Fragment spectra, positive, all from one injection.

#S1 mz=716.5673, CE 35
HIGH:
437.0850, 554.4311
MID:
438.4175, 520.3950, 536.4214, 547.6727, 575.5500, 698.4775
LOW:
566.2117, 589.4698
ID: Ion formula probably C40H78NO9+. A better scan would help confirm this. Estimated probability 0.71. Retention time: 2943 s.
Fragment ions: 554.4311 = C28H60NO9+; 589.4698 = C33H65O8+

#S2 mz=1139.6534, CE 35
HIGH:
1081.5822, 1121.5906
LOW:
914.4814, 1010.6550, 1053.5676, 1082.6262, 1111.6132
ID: [M+K]+ of C60H92N8O11; probably Aureobasidin A, CCC(C)C1NC(=O)C2CCCN2C(=O)C(Cc2ccccc2)N(C)C(=O)C(Cc2ccccc2)NC(=O)C(C(C)C)N(C)C(=O)C(C(C)CC)OC(=O)C(C(C)(C)O)N(C)C(=O)C(CC(C)C)NC(=O)C(C(C)C)N(C)C1=O or a near isomer. This ion alone may not settle the call. Estimated probability 0.80. Retention time: 2952 s.
Fragment ions: 1081.5822 = C56H82KN8O11+ loss of C4H10

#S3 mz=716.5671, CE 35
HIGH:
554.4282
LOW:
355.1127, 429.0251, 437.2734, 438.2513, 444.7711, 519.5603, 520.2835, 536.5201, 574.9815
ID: Ion formula probably C40H78NO9+. A better scan would help confirm this. Estimated probability 0.71. Retention time: 2938 s.
Fragment ions: 536.5201 = C38H66N+; 554.4282 = C28H60NO9+

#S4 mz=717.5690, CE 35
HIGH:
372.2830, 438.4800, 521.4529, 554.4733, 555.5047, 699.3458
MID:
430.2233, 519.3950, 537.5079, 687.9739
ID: A weak lead: HexCer 34:0;O4, C40H79NO10, [M+H-H2O]+. The selected precursor is its M+1 isotope peak. Estimated probability 0.67. Retention time: 2938 s.

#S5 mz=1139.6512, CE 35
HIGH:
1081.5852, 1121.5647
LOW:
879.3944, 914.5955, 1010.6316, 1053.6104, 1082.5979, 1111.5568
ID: [M+K]+ of C60H92N8O11; probably Aureobasidin A, CCC(C)C1NC(=O)C2CCCN2C(=O)C(Cc2ccccc2)N(C)C(=O)C(Cc2ccccc2)NC(=O)C(C(C)C)N(C)C(=O)C(C(C)CC)OC(=O)C(C(C)(C)O)N(C)C(=O)C(CC(C)C)NC(=O)C(C(C)C)N(C)C1=O or a near isomer. This ion alone may not settle the call. Estimated probability 0.75. Retention time: 2957 s.

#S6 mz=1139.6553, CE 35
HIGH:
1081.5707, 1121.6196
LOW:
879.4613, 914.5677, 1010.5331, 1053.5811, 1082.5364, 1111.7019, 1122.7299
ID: [M+K]+ of C60H92N8O11; probably Aureobasidin A, CCC(C)C1NC(=O)C2CCCN2C(=O)C(Cc2ccccc2)N(C)C(=O)C(Cc2ccccc2)NC(=O)C(C(C)C)N(C)C(=O)C(C(C)CC)OC(=O)C(C(C)(C)O)N(C)C(=O)C(CC(C)C)NC(=O)C(C(C)C)N(C)C1=O or a near isomer. This ion alone may not settle the call. Estimated probability 0.72. Retention time: 2949 s.
Fragment ions: 1081.5707 = C56H82KN8O11+ loss of C4H10

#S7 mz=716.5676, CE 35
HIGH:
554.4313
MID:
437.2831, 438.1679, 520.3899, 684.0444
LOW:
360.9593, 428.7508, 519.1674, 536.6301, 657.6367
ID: Ion formula probably C40H78NO9+. A better scan would help confirm this. Estimated probability 0.71. Retention time: 2939 s.
Fragment ions: 554.4313 = C28H60NO9+

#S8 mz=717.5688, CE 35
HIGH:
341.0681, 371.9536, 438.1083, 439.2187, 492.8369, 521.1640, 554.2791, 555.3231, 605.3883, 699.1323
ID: Ion formula probably C40H78NO9+. The selected precursor is its M+1 isotope peak. Retention time: 2940 s.

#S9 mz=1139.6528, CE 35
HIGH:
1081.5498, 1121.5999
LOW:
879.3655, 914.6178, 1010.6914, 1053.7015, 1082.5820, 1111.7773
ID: Ion formula probably C60H92KN8O11+. This ion alone may not settle the call. Some main peaks are unassigned, so the spectrum may be mixed. Retention time: 2945 s.

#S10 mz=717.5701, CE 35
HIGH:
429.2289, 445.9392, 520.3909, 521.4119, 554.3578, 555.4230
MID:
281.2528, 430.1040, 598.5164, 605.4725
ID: Ion formula probably C40H78NO9+. The selected precursor is its M+1 isotope peak. Retention time: 2942 s.

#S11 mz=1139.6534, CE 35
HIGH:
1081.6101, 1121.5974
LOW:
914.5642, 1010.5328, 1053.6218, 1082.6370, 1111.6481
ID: [M+K]+ of C60H92N8O11; probably Aureobasidin A, CCC(C)C1NC(=O)C2CCCN2C(=O)C(Cc2ccccc2)N(C)C(=O)C(Cc2ccccc2)NC(=O)C(C(C)C)N(C)C(=O)C(C(C)CC)OC(=O)C(C(C)(C)O)N(C)C(=O)C(CC(C)C)NC(=O)C(C(C)C)N(C)C1=O or a near isomer. This ion alone may not settle the call. Estimated probability 0.78. Retention time: 2947 s.
Fragment ions: 1081.6101 = C57H86KN8O10+ loss of C3H6O

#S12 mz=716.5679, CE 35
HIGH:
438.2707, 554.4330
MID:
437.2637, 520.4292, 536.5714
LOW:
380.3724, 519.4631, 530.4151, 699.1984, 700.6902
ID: Ion formula probably C40H78NO9+. A better scan would help confirm this. Estimated probability 0.71. Retention time: 2941 s.
Fragment ions: 438.2707 = C20H40NO9+; 519.4631 = C30H63O6+; 536.5714 = C36H74NO+

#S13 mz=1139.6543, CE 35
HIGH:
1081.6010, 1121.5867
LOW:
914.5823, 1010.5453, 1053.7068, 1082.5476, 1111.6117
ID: [M+K]+ of C60H92N8O11; probably Aureobasidin A, CCC(C)C1NC(=O)C2CCCN2C(=O)C(Cc2ccccc2)N(C)C(=O)C(Cc2ccccc2)NC(=O)C(C(C)C)N(C)C(=O)C(C(C)CC)OC(=O)C(C(C)(C)O)N(C)C(=O)C(CC(C)C)NC(=O)C(C(C)C)N(C)C1=O or a near isomer. This ion alone may not settle the call. Estimated probability 0.79. Retention time: 2950 s.

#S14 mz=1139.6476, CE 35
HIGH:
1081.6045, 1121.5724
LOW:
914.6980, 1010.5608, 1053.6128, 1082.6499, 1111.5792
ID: [M+K]+ of C60H92N8O11; probably Aureobasidin A, CCC(C)C1NC(=O)C2CCCN2C(=O)C(Cc2ccccc2)N(C)C(=O)C(Cc2ccccc2)NC(=O)C(C(C)C)N(C)C(=O)C(C(C)CC)OC(=O)C(C(C)(C)O)N(C)C(=O)C(CC(C)C)NC(=O)C(C(C)C)N(C)C1=O or a near isomer. This ion alone may not settle the call. Estimated probability 0.75. Retention time: 2956 s.

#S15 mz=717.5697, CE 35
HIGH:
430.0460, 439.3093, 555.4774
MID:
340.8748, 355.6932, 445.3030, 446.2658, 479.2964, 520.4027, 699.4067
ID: Ion formula probably C40H78NO9+. The selected precursor is its M+1 isotope peak. Retention time: 2937 s.

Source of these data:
Study organism: Brassica oleracea var. capitata
Mass spectrometer: LTQ-FT (Thermo Fisher Scientific)
Sample: tissue: leaf; cultivar: T-767; organism: Brassica oleracea var. capitata
Project: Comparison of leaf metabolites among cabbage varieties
